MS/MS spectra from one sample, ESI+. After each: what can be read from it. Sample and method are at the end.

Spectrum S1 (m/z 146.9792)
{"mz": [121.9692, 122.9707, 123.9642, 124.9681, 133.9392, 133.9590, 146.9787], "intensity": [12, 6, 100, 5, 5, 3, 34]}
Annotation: Reads as inorganic or metal-containing ion. Observed at 604 s.

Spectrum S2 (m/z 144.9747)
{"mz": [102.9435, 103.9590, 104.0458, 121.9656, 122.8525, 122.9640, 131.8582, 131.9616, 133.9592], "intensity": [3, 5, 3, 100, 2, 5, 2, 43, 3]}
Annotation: Reads as inorganic or metal-containing ion. This scan alone may not settle the call. Observed at 607 s.

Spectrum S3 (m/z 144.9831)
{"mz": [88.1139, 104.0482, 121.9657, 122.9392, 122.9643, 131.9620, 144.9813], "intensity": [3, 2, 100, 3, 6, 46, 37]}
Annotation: Reads as inorganic or metal-containing ion. Observed at 619 s.

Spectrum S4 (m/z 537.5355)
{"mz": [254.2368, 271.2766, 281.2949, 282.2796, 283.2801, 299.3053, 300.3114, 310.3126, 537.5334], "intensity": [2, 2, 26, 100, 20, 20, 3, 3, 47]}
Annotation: Tentatively N-[2-(hexadecanoylamino)ethyl]hexadecanamide, CCCCCCCCCCCCCCCC(=O)NCCNC(=O)CCCCCCCCCCCCCCC or a related isomer (C34H68N2O2, [M+H]+). Class: Fatty Acyls. Observed at 627 s.
Peak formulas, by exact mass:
- m/z 281.2949 C18H37N2+
- m/z 282.2796 C18H36NO+
- m/z 299.3053 C18H39N2O+
- m/z 537.5334 precursor
Ranked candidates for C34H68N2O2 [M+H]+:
- N-[2-(hexadecanoylamino)ethyl]hexadecanamide, CCCCCCCCCCCCCCCC(=O)NCCNC(=O)CCCCCCCCCCCCCCC 0.68
- something else 0.32

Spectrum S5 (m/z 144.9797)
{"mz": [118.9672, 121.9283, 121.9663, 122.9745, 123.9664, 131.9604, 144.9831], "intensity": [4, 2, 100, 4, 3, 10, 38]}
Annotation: Reads as inorganic or metal-containing ion. Observed at 611 s.

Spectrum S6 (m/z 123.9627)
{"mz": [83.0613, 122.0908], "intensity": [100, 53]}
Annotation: Reads as inorganic or metal-containing ion. This scan alone may not settle the call. Observed at 611 s.

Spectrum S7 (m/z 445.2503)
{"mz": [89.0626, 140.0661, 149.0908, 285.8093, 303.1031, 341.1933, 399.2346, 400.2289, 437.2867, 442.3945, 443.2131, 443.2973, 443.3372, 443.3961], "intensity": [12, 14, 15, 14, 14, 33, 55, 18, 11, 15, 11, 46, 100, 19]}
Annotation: Precursor loses CH3NO to 400.2289. By mass alone: 149.0908 C5H13N2O3+. Observed at 627 s.

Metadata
Organism: Homo sapiens
Instrument: maXis impact HD
Extract: 90% ethanol-water
Material: stool (fecal swab)
Method: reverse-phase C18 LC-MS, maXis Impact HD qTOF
Study: American Gut Phase 1 - Metabolomics
